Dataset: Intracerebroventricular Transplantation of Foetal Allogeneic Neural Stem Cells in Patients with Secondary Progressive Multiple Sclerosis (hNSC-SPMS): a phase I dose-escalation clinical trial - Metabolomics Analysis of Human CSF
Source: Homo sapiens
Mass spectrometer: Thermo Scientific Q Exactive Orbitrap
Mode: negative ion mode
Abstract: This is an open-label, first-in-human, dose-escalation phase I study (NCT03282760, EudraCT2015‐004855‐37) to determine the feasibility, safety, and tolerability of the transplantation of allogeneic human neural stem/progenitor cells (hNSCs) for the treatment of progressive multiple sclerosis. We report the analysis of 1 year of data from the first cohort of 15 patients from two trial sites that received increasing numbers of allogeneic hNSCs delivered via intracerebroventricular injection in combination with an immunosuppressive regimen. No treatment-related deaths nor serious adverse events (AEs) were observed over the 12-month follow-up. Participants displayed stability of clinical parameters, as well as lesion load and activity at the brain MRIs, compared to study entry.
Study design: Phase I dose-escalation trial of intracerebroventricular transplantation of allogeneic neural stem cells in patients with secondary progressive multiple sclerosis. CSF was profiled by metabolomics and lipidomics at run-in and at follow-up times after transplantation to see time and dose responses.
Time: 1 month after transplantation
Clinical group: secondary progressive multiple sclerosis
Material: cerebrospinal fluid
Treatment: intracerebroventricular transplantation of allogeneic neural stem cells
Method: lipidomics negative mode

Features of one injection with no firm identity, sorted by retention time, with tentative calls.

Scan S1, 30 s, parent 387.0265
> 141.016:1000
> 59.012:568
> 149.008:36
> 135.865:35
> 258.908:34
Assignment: Probably not a sample metabolite as such: salt cluster ion, C10H15O10Na4-. A better scan would help confirm this. Estimated probability 0.80.

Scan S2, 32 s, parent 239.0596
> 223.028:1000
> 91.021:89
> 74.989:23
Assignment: Tentative formulas, best first: C11H12ClN2O2- (score 0.16, explains 66%). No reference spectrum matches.

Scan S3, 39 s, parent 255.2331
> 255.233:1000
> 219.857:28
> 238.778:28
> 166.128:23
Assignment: The ion is C16H31O2-.

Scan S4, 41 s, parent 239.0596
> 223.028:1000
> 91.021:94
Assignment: Tentative formulas, best first: C8H15O6S- (score 0.36, explains 66%); C11H12ClN2O2- (score 0.17, explains 85%). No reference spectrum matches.

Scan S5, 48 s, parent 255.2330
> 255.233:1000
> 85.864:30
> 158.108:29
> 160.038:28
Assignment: The ion is C16H31O2-.

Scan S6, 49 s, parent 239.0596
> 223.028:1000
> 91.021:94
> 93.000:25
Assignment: Tentative formulas, best first: C8H15O6S- (score 0.34, explains 62%). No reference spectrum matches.

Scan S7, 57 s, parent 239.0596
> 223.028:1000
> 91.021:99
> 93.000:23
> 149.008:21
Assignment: Tentative formulas, best first: C8H15O6S- (score 0.23, explains 57%). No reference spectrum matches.

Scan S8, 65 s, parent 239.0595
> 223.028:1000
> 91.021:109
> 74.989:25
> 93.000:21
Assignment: Tentative formulas, best first: C8H15O6S- (score 0.19, explains 64%). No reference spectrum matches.

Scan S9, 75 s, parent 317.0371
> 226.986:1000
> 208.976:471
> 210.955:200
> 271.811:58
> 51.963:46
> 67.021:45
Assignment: Likely inorganic or metal-containing ion. Estimated probability 0.80.

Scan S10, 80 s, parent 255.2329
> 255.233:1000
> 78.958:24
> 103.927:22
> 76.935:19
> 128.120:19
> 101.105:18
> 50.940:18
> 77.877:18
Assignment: Tentative composition C16H31O2-.

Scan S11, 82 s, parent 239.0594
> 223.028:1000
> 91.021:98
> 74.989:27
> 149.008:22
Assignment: Tentative formulas, best first: C11H12ClN2O2- (score 0.82, explains 92%). If right, neutral C11H13ClN2O2, [M-H]-. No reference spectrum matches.

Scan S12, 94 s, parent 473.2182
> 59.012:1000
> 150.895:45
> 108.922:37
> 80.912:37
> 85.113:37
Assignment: Tentative composition C26H33O8-.

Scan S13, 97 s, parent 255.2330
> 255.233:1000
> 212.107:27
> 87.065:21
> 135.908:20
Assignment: Tentative composition C16H31O2-.

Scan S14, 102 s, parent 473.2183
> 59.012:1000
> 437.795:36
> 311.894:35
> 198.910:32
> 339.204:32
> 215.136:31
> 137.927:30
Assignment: Tentative composition C26H33O8-.

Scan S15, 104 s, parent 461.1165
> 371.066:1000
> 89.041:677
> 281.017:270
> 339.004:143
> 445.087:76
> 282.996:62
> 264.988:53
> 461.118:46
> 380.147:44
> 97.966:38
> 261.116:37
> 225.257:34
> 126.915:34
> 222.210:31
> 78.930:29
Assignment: Tentative formulas, best first: C25H19ClFN4O2- (score 0.15, explains 81%). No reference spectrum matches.

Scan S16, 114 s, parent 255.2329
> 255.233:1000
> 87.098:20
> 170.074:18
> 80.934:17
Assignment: The ion is C16H31O2-.

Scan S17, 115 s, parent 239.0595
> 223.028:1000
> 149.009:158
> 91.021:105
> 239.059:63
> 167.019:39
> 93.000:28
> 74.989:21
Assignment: Tentative formulas, best first: C11H12ClN2O2- (score 0.16, explains 51%). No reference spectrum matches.

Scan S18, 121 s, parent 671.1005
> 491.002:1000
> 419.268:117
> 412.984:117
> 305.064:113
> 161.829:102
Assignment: Tentative formulas, best first: C28H28ClO17- (score 0.15, explains 72%). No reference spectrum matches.

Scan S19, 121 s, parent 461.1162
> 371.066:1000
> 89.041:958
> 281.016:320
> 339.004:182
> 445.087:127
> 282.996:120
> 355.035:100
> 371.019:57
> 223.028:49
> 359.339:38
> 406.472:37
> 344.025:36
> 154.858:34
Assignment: Tentative formulas, best first: C25H19ClFN4O2- (score 0.14, explains 89%). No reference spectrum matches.

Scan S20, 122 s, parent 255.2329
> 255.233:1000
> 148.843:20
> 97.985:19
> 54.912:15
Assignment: Tentative composition C16H31O2-.

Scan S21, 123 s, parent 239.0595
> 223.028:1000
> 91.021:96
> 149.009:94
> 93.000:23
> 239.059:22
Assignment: Tentative formulas, best first: C11H12ClN2O2- (score 0.19, explains 56%). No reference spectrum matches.

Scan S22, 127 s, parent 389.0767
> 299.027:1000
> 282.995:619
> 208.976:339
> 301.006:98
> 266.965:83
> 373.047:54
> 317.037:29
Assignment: Tentative formulas, best first: C13H17N4O8S- (score 0.46, explains 82%). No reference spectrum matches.

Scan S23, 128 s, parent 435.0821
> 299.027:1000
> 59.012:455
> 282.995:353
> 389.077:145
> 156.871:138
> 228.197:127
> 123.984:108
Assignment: Losses from the precursor: CH2O2 to 389.077. Tentative formulas, best first: C14H19N4O10S- (score 0.09, explains 80%). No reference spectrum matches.

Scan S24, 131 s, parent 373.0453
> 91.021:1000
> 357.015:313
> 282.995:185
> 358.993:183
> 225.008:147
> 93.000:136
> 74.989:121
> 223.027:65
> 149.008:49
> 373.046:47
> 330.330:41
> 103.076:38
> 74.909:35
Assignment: Tentative formulas, best first: C12H13N4O8S- (score 0.25, explains 82%). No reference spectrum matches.

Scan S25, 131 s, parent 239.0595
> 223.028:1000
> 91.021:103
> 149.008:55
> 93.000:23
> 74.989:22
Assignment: Tentative formulas, best first: C11H12ClN2O2- (score 0.17, explains 79%). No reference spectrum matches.
